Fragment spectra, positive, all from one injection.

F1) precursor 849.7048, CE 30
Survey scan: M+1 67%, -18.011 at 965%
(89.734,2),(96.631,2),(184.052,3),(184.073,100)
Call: Ion formula probably C47H98N2O8P+. Elutes at 17.2 min.

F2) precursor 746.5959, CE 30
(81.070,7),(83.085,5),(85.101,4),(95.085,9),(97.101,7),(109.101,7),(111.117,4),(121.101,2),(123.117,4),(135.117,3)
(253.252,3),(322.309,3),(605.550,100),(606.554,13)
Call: Ion formula probably C42H83NO7P+. What was isolated is the M+2 isotope of that ion. The spectrum may be mixed. Elutes at 16.0 min.

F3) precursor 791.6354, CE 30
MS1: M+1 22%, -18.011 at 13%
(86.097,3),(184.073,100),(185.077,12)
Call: Ion formula probably C44H89NO8P+. Class: Glycerophospholipids. What was isolated is the M+1 isotope of that ion. Elutes at 16.3 min.

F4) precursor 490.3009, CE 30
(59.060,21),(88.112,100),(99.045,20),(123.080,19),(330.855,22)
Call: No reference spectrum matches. No confident formula. Low-mass fragments fit 123.080 C8H11O+, 88.112 C5H14N+, 59.060 C2H7N2+. The spectrum may be mixed. Elutes at 16.3 min.

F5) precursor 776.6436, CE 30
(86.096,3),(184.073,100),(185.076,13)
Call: [M+H]+ of PC O-36:1, C44H88NO7P. What was isolated is the M+2 isotope of that ion. The spectrum may be mixed. Elutes at 16.5 min.

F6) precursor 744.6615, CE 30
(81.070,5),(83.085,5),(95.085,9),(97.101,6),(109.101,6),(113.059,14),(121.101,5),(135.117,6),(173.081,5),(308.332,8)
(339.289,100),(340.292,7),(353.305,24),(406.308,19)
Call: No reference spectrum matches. Formula candidates: C44H91NO5P+ (88% of fragment height). Low-mass fragments fit 135.117 C10H15+, 113.059 C6H9O2+, 109.101 C8H13+, 97.101 C7H13+, 95.085 C7H11+. The spectrum may be mixed. Elutes at 17.2 min.

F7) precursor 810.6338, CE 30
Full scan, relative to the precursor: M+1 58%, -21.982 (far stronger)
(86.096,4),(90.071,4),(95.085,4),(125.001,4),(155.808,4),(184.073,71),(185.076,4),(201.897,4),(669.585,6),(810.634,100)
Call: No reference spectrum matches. No confident formula. Low-mass fragments fit 95.085 C7H11+, 86.096 C5H12N+. Elutes at 16.2 min.

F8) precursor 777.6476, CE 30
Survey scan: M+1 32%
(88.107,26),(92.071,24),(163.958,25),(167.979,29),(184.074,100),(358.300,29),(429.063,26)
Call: A weak lead: PC O-35:1, C43H86NO7P, [M+NH4]+. Elutes at 16.8 min.

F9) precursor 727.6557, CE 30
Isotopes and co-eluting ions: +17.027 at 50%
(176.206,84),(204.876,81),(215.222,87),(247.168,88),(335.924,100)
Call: Ion formula probably C43H87N2O6+. Another ion of the same compound would help confirm this. Some main peaks are unassigned, so the spectrum may be mixed. Elutes at 16.4 min.

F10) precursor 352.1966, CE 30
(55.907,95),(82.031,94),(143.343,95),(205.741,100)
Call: Ion formula probably C15H30NO8+. Another ion of the same compound would help confirm this. Some main peaks are unassigned, so the spectrum may be mixed. The spectrum may be mixed. Elutes at 16.0 min.

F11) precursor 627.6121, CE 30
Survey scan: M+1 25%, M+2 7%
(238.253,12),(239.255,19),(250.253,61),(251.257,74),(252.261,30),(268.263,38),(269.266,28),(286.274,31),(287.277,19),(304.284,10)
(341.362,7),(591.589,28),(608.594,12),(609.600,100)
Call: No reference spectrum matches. No confident formula. Mass differences fit H2O to 609.600. Elutes at 17.2 min.

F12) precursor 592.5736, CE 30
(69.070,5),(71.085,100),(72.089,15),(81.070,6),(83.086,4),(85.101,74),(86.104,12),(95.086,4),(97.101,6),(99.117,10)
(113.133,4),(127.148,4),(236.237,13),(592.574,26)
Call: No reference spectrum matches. No confident formula. Low-mass fragments fit 99.117 C7H15+, 97.101 C7H13+, 85.101 C6H13+, 81.070 C6H9+, 71.085 C5H11+. The spectrum may be mixed. Elutes at 16.9 min.

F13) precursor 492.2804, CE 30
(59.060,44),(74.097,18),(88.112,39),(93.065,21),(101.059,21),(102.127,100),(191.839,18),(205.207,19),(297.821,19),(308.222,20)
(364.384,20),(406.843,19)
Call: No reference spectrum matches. No confident formula. Low-mass fragments fit 102.127 C6H16N+, 101.059 C5H9O2+, 88.112 C5H14N+, 74.097 C4H12N+, 59.060 C2H7N2+. The spectrum may be mixed. Elutes at 16.1 min.

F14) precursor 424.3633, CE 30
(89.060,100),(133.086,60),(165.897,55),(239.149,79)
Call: [M+NH4]+ of C22H46O6; a weak lead is Laureth-5, CCCCCCCCCCCCOCCOCCOCCOCCOCCO or something close to it. Class: Organooxygen compounds. Elutes at 16.9 min.
Ranked candidates for C22H46O6 [M+NH4]+: Laureth-5, CCCCCCCCCCCCOCCOCCOCCOCCOCCO 65% | not listed 35%

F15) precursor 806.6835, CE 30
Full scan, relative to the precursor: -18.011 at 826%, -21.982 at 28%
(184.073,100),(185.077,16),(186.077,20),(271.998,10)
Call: Ion formula probably C45H94N2O7P+. What was isolated is the M+1 isotope of that ion. Elutes at 16.5 min.

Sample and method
Mass spectrometer: Thermo Orbitrap ID-X Tribrid
Method: positive mode lipidomics, C18
Run type: pooled QC
Sample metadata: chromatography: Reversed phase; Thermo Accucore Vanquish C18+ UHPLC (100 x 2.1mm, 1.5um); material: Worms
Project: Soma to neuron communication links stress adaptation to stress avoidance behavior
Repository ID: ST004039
